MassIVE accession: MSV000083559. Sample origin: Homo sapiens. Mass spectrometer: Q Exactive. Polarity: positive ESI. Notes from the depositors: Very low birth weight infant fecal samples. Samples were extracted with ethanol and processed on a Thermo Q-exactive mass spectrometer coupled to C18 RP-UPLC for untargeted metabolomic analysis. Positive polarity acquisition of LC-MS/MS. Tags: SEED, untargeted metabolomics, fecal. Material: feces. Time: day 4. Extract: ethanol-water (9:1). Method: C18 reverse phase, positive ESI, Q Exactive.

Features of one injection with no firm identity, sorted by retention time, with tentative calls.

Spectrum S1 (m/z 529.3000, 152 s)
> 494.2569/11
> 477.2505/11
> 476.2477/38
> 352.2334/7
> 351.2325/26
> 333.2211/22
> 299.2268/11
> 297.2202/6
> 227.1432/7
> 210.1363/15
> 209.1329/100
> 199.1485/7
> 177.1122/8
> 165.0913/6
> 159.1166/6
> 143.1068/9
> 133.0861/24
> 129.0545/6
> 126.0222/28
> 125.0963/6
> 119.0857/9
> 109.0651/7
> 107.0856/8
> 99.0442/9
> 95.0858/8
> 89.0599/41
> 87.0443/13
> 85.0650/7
Best ion formula, uncertain: C28H41N4O6+. The call may need more than this one scan.
Annotated peaks: 351.2325: C24H31O2+; 333.2211: C24H29O+; 299.2268: C20H29NO+•; 227.1432: C16H19O+; 209.1329: C16H17+; 199.1485: C15H19+; 165.0913: C10H13O2+; 159.1166: C12H15+; 143.1068: C8H15O2+; 129.0545: C6H9O3+; 125.0963: C8H13O+; 119.0857: C9H11+; 109.0651: C7H9O+; 107.0856: C8H11+; 99.0442: C5H7O2+; 95.0858: C7H11+; 87.0443: C4H7O2+; 85.0650: C5H9O+

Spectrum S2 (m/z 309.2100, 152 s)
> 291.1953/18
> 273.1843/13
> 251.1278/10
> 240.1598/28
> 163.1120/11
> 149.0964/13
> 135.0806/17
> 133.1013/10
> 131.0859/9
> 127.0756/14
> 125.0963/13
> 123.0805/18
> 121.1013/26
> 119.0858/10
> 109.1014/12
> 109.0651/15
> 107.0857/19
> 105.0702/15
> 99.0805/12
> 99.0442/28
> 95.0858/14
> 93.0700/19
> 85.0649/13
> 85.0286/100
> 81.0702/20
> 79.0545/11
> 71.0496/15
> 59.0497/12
Low-mass fragments fit 133.1013 C10H13+, 131.0859 C10H11+, 121.1013 C9H13+, 119.0858 C9H11+, 109.1014 C8H13+, 107.0857 C8H11+, 105.0702 C8H9+, 95.0858 C7H11+, 93.0700 C7H9+, 85.0286 C4H5O2+, 81.0702 C6H9+, 79.0545 C6H7+, 71.0496 C4H7O+, 59.0497 C3H7O+.

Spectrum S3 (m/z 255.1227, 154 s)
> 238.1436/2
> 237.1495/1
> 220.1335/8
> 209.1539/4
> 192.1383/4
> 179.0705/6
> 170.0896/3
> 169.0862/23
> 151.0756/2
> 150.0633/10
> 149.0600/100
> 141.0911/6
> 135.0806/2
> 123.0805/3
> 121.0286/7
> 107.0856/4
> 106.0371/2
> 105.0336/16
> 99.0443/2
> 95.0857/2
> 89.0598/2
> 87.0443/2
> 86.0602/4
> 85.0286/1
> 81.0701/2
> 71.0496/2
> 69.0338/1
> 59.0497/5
[M+H]+ of C13H18O5; best candidate, uncertain: 2-[2-(2-hydroxyethoxy)ethoxy]ethyl benzoate, O=C(OCCOCCOCCO)c1ccccc1. Likely class: Benzene and substituted derivatives.
Structure candidates for C13H18O5 [M+H]+, most likely first: 2-[2-(2-hydroxyethoxy)ethoxy]ethyl benzoate, O=C(OCCOCCOCCO)c1ccccc1: 0.61; other: 0.39
Annotated peaks: 179.0705: C10H11O3+; 169.0862: C9H13O3+; 149.0600: C9H9O2+; 141.0911: C8H13O2+; 121.0286: C7H5O2+; 105.0336: C7H5O+; 59.0497: C3H7O+

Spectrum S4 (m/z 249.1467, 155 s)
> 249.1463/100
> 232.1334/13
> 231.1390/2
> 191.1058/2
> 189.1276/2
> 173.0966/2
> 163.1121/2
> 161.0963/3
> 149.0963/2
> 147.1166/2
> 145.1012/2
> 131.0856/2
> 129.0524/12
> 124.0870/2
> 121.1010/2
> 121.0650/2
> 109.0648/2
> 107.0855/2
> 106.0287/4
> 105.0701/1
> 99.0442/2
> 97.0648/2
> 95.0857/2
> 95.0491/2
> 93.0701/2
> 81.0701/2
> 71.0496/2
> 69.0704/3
Ion C13H22NaO3+, likely [M+Na]+ of C13H22O3; structure open. A better scan would help confirm this.
Annotated peaks: 249.1463: C13H22NaO3+ precursor; 189.1276: C13H17O+; 163.1121: C11H15O+; 161.0963: C11H13O+; 149.0963: C10H13O+; 147.1166: C11H15+; 145.1012: C11H13+; 131.0856: C10H11+; 129.0524: C4H10NaO3+; 121.1010: C9H13+; 121.0650: C8H9O+; 109.0648: C7H9O+; 107.0855: C8H11+; 105.0701: C8H9+; 99.0442: C5H7O2+; 97.0648: C6H9O+; 95.0857: C7H11+; 95.0491: C6H7O+; 93.0701: C7H9+; 81.0701: C6H9+; 71.0496: C4H7O+; 69.0704: C5H9+

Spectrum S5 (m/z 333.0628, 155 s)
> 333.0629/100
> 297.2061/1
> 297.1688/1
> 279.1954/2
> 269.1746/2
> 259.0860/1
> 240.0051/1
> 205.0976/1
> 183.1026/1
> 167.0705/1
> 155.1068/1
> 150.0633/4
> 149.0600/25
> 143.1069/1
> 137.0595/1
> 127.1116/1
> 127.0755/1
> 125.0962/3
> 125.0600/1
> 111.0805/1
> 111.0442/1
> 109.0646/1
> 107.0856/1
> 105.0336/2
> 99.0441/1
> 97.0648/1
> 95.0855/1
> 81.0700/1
Likely Sulfadimethoxine, COc1cc(NS(=O)(=O)c2ccc(N)cc2)nc(OC)n1 or a close isomer (C12H14N4O4S, [M+Na]+). This ion alone may not settle the call.
Annotated peaks: 333.0629: C12H14N4NaO4S+ precursor; 149.0600: C9H9O2+; 125.0962: C8H13O+; 109.0646: C7H9O+; 107.0856: C8H11+; 105.0336: C7H5O+

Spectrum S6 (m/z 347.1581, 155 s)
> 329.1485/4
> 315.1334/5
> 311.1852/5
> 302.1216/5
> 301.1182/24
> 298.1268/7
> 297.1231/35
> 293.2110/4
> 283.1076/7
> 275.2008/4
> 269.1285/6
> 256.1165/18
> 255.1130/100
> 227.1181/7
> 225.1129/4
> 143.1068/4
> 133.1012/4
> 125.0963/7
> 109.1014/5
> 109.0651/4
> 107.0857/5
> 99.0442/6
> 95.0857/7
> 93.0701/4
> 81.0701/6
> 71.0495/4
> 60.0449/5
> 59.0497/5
Ion C18H23N2O5+, likely [M+H]+ of C18H22N2O5; structure open. A better scan would help confirm this.
Annotated peaks: 329.1485: C18H21N2O4+; 315.1334: C17H19N2O4+; 301.1182: C16H17N2O4+; 297.1231: C17H17N2O3+; 283.1076: C16H15N2O3+; 269.1285: C16H17N2O2+; 255.1130: C15H15N2O2+; 227.1181: C14H15N2O+; 143.1068: C8H15O2+; 125.0963: C8H13O+; 109.1014: C8H13+; 107.0857: C8H11+; 99.0442: C5H7O2+; 95.0857: C7H11+; 81.0701: C6H9+; 71.0495: C4H7O+; 60.0449: C2H6NO+; 59.0497: C3H7O+

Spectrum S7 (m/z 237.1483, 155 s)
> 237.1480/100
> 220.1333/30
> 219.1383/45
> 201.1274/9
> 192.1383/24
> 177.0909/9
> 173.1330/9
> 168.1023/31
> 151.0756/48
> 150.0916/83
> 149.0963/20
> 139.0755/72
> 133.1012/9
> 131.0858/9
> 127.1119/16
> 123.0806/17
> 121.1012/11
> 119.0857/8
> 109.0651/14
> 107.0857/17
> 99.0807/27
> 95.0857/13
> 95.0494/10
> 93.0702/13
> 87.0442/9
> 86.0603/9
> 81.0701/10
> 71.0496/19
Ion C14H21O3+, likely [M+H]+ of C14H20O3; structure open.
Annotated peaks: 237.1480: C14H21O3+ precursor; 219.1383: C14H19O2+; 201.1274: C14H17O+; 177.0909: C11H13O2+; 173.1330: C13H17+; 151.0756: C9H11O2+; 149.0963: C10H13O+; 139.0755: C8H11O2+; 133.1012: C10H13+; 131.0858: C10H11+; 127.1119: C8H15O+; 123.0806: C8H11O+; 121.1012: C9H13+; 119.0857: C9H11+; 109.0651: C7H9O+; 107.0857: C8H11+; 99.0807: C6H11O+; 95.0857: C7H11+; 95.0494: C6H7O+; 93.0702: C7H9+; 87.0442: C4H7O2+; 81.0701: C6H9+; 71.0496: C4H7O+

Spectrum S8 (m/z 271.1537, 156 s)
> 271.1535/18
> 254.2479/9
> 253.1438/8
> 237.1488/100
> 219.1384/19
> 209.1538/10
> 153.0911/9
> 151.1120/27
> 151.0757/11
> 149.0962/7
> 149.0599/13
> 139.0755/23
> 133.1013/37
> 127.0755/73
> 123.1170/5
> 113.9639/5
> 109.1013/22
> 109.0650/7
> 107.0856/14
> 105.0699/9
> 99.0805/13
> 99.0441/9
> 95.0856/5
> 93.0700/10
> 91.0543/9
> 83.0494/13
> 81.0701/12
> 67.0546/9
Best ion formula, uncertain: C14H23O5+. A better scan would help confirm this.
Annotated peaks: 271.1535: C14H23O5+ precursor; 253.1438: C14H21O4+; 209.1538: C13H21O2+; 153.0911: C9H13O2+; 151.1120: C10H15O+; 151.0757: C9H11O2+; 149.0962: C10H13O+; 149.0599: C9H9O2+; 139.0755: C8H11O2+; 133.1013: C10H13+; 127.0755: C7H11O2+; 123.1170: C9H15+; 109.1013: C8H13+; 109.0650: C7H9O+; 107.0856: C8H11+; 105.0699: C8H9+; 99.0805: C6H11O+; 99.0441: C5H7O2+; 95.0856: C7H11+; 93.0700: C7H9+; 91.0543: C7H7+; 83.0494: C5H7O+; 81.0701: C6H9+; 67.0546: C5H7+
